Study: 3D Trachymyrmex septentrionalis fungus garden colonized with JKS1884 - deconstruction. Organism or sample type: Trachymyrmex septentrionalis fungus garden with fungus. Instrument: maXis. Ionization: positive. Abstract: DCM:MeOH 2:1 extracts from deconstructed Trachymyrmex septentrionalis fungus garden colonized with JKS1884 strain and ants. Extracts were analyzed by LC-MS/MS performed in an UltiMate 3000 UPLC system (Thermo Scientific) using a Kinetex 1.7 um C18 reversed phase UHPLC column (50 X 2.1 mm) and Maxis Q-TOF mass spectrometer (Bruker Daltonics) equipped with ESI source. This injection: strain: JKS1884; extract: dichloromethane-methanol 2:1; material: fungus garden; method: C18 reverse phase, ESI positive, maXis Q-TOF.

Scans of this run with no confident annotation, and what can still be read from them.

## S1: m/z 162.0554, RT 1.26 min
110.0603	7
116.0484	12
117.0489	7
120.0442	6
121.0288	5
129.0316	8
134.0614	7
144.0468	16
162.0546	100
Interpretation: Ion formula C9H8NO2+; adduct and structure open. This scan alone may not settle the call.

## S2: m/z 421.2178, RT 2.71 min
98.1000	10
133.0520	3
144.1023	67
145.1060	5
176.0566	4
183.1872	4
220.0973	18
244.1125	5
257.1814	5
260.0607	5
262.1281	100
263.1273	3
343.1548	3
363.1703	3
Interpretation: Small ions: 144.1023 C7H14NO2+. Ranked ion formulas (unconfirmed): C18H33N2O9+, score 0.19. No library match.

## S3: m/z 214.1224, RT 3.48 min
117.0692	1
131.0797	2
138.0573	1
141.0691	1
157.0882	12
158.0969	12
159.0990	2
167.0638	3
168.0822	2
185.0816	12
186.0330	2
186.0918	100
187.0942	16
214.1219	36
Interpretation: Tentative composition C14H16NO+. This spectrum alone may not be enough to confirm it.
Annotated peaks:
- 214.1219 C14H16NO+ precursor
- 186.0918 C12H12NO+ (loss of C2H4)
- 158.0969 C11H12N+ (loss of C3H4O)
- 157.0882 C11H11N+•
